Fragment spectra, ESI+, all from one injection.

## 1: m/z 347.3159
347.3152 12 C20H43O4+ precursor
345.2327 8
345.1860 9
342.6943 8
331.3020 9
331.2814 8 C19H39O4+ (CH4 lost)
327.2854 13
325.0104 8
311.2920 12 C20H39O2+ (2 H2O lost)
170.0875 9
155.1764 14
151.0967 100 C6H15O4+
133.0897 17
130.0953 9
127.1019 9
107.0697 16 C4H11O3+
98.1037 10
89.0589 27
Best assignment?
C20H43O4+; most likely C20H42O4 as [M+H]+. No structure assigned. Confidence 0.87. RT 458 s.
Chance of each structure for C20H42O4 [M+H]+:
- 2-[2-(2-tetradecoxyethoxy)ethoxy]ethanol, CCCCCCCCCCCCCCOCCOCCOCCO (0.38)
- 2-[2-(2-tetradecan-5-yloxyethoxy)ethoxy]ethanol, CCCCCCCCCC(CCCC)OCCOCCOCCO (0.06)
- 1-[2-[2-(2-hexoxyethoxy)ethoxy]ethoxy]octane, CCCCCCCCOCCOCCOCCOCCCCCC (0.05)
- 2-[2-(2-tetradecan-7-yloxyethoxy)ethoxy]ethanol, CCCCCCCC(CCCCCC)OCCOCCOCCO (0.04)
- 2-[2-(2-tetradecan-2-yloxyethoxy)ethoxy]ethanol, CCCCCCCCCCCCC(C)OCCOCCOCCO (0.03)
- not listed (0.44)

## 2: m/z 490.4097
488.3295 6
487.3200 9
457.3804 9
456.3773 23
455.3719 100 C27H51O5+ (H2O + NH3 lost)
411.3191 3
331.2818 9 C19H39O4+
314.2756 11
313.2735 44 C19H37O3+
239.2394 6
218.1439 5
217.1426 36 C11H21O4+
191.1036 5
143.1039 9
133.0997 4
97.1005 9 C7H13+
96.0926 3
95.0862 4 C7H11+
Annotation?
Ion formula probably C27H56NO6+. RT 490 s.

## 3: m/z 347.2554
347.2548 100 C20H36NaO3+ precursor
345.2369 5
345.1848 5
331.3059 4
328.2921 4
327.2935 5
316.1472 3
273.1726 5
253.2515 10 C17H33O+ (C3H3NaO2 lost)
203.1772 3
179.1784 3 C13H23+
171.1235 4
155.0702 8 C8H11O3+
137.1317 4 C10H17+
123.1166 4 C9H15+
109.1015 4 C8H13+
95.0858 4 C7H11+
83.0856 4 C6H11+
Which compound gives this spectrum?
Ion formula probably C20H36NaO3+. This ion alone may not settle the call. Confidence 0.80. RT 466 s.

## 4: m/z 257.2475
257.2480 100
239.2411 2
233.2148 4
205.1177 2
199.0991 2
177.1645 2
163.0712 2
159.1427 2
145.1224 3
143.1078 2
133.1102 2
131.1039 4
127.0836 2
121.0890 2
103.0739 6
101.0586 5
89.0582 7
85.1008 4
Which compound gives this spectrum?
Composition C16H33O2+; not identified further. RT 474 s.

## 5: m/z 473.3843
471.3662 8
457.3784 4
456.3750 35
455.3721 100 C27H51O5+ (H2O lost)
331.2850 10 C19H39O4+
314.2747 10
313.2727 58 C19H37O3+
257.2454 3
240.2354 3
239.2379 10 C16H31O+
218.1464 9
217.1438 42 C11H21O4+
199.1316 3
143.1053 3
125.0955 6 C8H13O+
109.1002 4
97.0997 3
95.0846 3
What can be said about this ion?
Ion formula probably C27H53O6+. RT 488 s.

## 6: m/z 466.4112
466.4086 27 C25H56NO6+ precursor
451.3861 3
450.3842 26
449.3830 100 C25H53O6+ (NH3 lost)
343.3161 3
299.2951 4
297.2520 3
240.1537 2
239.1500 26 C10H23O6+
233.1513 2
177.1128 7
173.1307 2
163.1654 2
133.0850 15
129.0972 2
111.1173 2
107.0863 3
89.0578 3
Best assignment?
Tentatively CCCCCCCCCCCCCCCOCCOCCOCCOCCOCCO or a related isomer (C25H52O6, [M+NH4]+). Confidence 0.56. RT 477 s.
Chance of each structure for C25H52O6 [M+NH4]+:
- CCCCCCCCCCCCCCCOCCOCCOCCOCCOCCO (0.56)
- not listed (0.44)

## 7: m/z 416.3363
416.3365 47 C23H46NO5+ precursor
414.2867 9
400.3168 21
399.3134 78
383.3145 7
382.3031 18
381.3023 31
295.2202 6
240.2412 14
239.2386 37
217.0924 6
161.0806 12 C7H13O4+
145.0747 6
144.0728 11
143.0698 100 C7H11O3+
125.0591 56 C7H9O2+
109.0988 5
97.0643 46 C6H9O+
Annotation?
C23H46NO5+; most likely C23H42O5 as [M+NH4]+. No structure assigned. This scan alone may not settle the call. Confidence 0.75. RT 480 s.

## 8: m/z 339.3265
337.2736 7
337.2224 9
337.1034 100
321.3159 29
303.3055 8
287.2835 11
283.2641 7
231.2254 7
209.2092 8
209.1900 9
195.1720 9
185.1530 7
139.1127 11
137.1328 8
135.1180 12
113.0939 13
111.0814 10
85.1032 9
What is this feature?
Ion formula probably C22H43O2+. RT 471 s.

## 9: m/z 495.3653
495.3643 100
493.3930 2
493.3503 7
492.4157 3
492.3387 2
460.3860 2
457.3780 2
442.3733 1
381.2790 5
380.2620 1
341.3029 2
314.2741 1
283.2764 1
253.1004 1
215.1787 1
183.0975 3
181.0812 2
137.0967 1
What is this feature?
Composition C27H52NaO6+; not identified further. This ion alone may not settle the call. RT 489 s.

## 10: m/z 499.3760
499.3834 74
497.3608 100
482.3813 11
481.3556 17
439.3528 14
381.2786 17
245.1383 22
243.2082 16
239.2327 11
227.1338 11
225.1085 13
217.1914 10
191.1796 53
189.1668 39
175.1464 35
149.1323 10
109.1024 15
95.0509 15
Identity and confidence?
Mass differences fit C2H4O2 to 439.3528. Low-mass fragments fit 149.1323 C11H17+. RT 470 s.

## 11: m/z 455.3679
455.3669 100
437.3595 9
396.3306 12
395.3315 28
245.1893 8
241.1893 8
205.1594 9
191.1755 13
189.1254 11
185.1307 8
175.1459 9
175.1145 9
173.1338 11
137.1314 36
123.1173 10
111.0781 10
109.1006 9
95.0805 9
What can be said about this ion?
Low-mass fragments fit 123.1173 C9H15+, 109.1006 C8H13+. Candidate ion formulas, none certain: C26H51N2O2S+ 0.13. RT 490 s.

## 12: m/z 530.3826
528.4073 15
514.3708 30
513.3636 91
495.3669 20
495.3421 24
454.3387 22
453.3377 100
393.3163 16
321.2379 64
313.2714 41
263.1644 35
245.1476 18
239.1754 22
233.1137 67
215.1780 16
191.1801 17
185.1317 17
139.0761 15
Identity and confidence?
Ion formula probably C32H52NO5+. RT 473 s.

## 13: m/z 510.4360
510.4356 64 C27H60NO7+ precursor
508.3779 5
494.4091 31
493.4092 100 C27H57O7+ (NH3 lost)
453.3387 5
407.2950 4
291.2193 5
283.1758 26 C12H27O7+
273.2057 7 C15H29O4+
233.1758 15 C12H25O4+
215.1642 11 C12H23O3+
211.1358 6
177.1128 13
175.1324 8 C9H19O3+
157.1226 30 C9H17O2+
133.0861 12
117.0909 9 C6H13O2+
99.0797 16 C6H11O+
Annotation?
Ion formula probably C27H60NO7+. Confidence 0.51. RT 472 s.
Chance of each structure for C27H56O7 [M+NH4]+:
- CCCCCCCCCCCCCCCOCCOCCOCCOCCOCCOCCO (0.14)
- not listed (0.86)

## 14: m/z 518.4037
515.3800 3
485.3761 5
484.3700 27
483.3671 100 C28H51O6+ (H2O + NH3 lost)
481.3553 8
315.2826 3
314.2759 13
313.2721 63 C19H37O3+
246.1429 8
245.1376 63 C12H21O5+
239.2382 3
228.1315 12
227.1272 82 C12H19O4+
190.1156 3
189.1117 20 C9H17O4+
171.1011 4 C9H15O3+
125.0965 3
97.1022 3
What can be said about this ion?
Ion formula probably C28H56NO7+. RT 486 s.

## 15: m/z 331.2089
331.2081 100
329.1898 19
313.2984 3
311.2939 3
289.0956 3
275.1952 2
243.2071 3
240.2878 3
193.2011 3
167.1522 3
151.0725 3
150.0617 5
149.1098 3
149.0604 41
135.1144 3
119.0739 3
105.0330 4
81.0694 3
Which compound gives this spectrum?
Low-mass fragments fit 81.0694 C6H9+. RT 493 s.

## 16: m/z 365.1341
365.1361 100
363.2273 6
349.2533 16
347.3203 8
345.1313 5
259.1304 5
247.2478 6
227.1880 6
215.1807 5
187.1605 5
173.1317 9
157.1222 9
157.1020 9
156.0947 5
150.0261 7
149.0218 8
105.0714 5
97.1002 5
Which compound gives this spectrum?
Low-mass fragments fit 173.1317 C13H17+, 157.1020 C12H13+, 97.1002 C7H13+. RT 493 s.

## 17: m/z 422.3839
422.3838 2 C23H52NO5+ precursor
407.3623 5
407.3002 1
406.3598 26
405.3573 100 C23H49O5+ (NH3 lost)
403.3252 1
361.3345 2
196.1267 2
195.1234 15 C8H19O5+
177.1132 2
151.0957 1
134.0946 2
133.0856 12
89.0598 4
Identity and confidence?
Tentatively 2-[2-[2-(2-pentadecoxyethoxy)ethoxy]ethoxy]ethanol, CCCCCCCCCCCCCCCOCCOCCOCCOCCO or a related isomer (C23H48O5, [M+NH4]+). Confidence 0.65. RT 477 s.
Chance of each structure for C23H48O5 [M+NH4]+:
- 2-[2-[2-(2-pentadecoxyethoxy)ethoxy]ethoxy]ethanol, CCCCCCCCCCCCCCCOCCOCCOCCOCCO (0.65)
- not listed (0.35)

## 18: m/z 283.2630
283.2634 51 C18H35O2+ precursor
266.2585 22
265.2543 100
247.2425 50 C18H31+ (2 H2O lost)
227.1954 14
213.1839 17 C13H25O2+ (C5H10 lost)
209.1913 13
199.1686 23 C12H23O2+ (C6H12 lost)
195.1753 19 C13H23O+ (C5H12O lost)
167.1423 21 C11H19O+
163.1488 18
149.1323 17 C11H17+
139.1114 17 C9H15O+
135.1160 29 C10H15+
109.0996 15 C8H13+
97.1028 16
95.0854 16 C7H11+
85.1009 14 C6H13+
What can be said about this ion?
Composition C18H35O2+; not identified further. Confidence 1.00. RT 481 s.

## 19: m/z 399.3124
399.3138 38 C23H43O5+ precursor
397.2901 18
383.3146 6
381.3015 29 C23H41O4+ (H2O lost)
240.2359 13
239.2350 46 C16H31O+
189.1620 9 C14H21+
161.0817 10
155.1816 8
143.0688 100 C7H11O3+
127.1489 7 C9H19+
126.0632 9
125.0594 79 C7H9O2+
113.0619 6
97.1002 8 C7H13+
97.0647 28 C6H9O+
95.0879 9
83.0499 6 C5H7O+
Annotation?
C23H43O5+; most likely C23H42O5 as [M+H]+. No structure assigned. Confidence 0.81. RT 479 s.

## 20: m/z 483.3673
483.3677 100
481.3633 11
468.3723 1
467.3633 1
465.3546 2 C28H49O5+ (H2O lost)
463.3401 1
425.3410 1
239.2390 1
227.1270 6 C12H19O4+
189.1123 8 C9H17O4+
171.0997 1
165.0885 1
135.0795 1 C9H11O+
125.0959 9 C8H13O+
109.0997 2 C8H13+
107.0859 2 C8H11+
97.0989 3
95.0861 2 C7H11+
Identity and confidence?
Composition C28H51O6+; not identified further. May be an in-source fragment. Confidence 0.90. RT 484 s.

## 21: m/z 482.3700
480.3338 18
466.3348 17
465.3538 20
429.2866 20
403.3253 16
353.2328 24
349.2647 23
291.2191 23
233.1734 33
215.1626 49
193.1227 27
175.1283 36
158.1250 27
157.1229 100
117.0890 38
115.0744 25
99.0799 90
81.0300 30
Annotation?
Ion formula probably C24H52NO8+. This ion alone may not settle the call. RT 463 s.

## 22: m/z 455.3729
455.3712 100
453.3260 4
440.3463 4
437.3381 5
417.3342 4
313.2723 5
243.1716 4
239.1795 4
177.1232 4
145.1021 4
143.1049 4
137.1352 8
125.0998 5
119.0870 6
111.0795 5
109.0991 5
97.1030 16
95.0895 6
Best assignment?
Composition C27H51O5+; not identified further. This ion alone may not settle the call. RT 489 s.

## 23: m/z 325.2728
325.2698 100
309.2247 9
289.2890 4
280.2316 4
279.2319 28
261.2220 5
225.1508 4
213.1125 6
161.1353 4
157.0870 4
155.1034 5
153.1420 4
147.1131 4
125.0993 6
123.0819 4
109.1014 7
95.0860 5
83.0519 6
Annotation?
Mass differences fit C2H6O to 279.2319. Low-mass fragments fit 109.1014 C8H13+, 95.0860 C7H11+. RT 464 s.

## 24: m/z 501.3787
484.3715 18
483.3667 55 C28H51O6+ (H2O lost)
482.3551 6
481.3552 8
315.2828 4
314.2772 17
313.2725 100 C19H37O3+
246.1431 9
245.1390 91 C12H21O5+
243.1233 8 C12H19O5+
239.2345 3
228.1286 8
227.1276 76 C12H19O4+
189.1109 17 C9H17O4+
171.1024 7 C9H15O3+
125.0957 14 C8H13O+
123.0782 4
97.1014 7 C7H13+
Annotation?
Ion formula probably C28H53O7+. RT 483 s.

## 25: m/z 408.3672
408.3675 4 C22H50NO5+ precursor
406.3293 2
393.3448 4
392.3441 32
391.3407 100 C22H47O5+ (NH3 lost)
285.2761 1
241.2540 1
195.1216 24 C8H19O5+
177.1140 3
155.1733 1
133.0859 8
127.1492 1
107.0699 4
89.0589 6
What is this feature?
Tentatively 2-[2-[2-(2-tetradecoxyethoxy)ethoxy]ethoxy]ethanol, CCCCCCCCCCCCCCOCCOCCOCCOCCO or a related isomer (C22H46O5, [M+NH4]+). Confidence 0.62. RT 457 s.
Chance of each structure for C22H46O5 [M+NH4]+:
- 2-[2-[2-(2-tetradecoxyethoxy)ethoxy]ethoxy]ethanol, CCCCCCCCCCCCCCOCCOCCOCCOCCO (0.62)
- not listed (0.38)

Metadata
Study organism: Homo sapiens
Mass spectrometer: maXis
Preparation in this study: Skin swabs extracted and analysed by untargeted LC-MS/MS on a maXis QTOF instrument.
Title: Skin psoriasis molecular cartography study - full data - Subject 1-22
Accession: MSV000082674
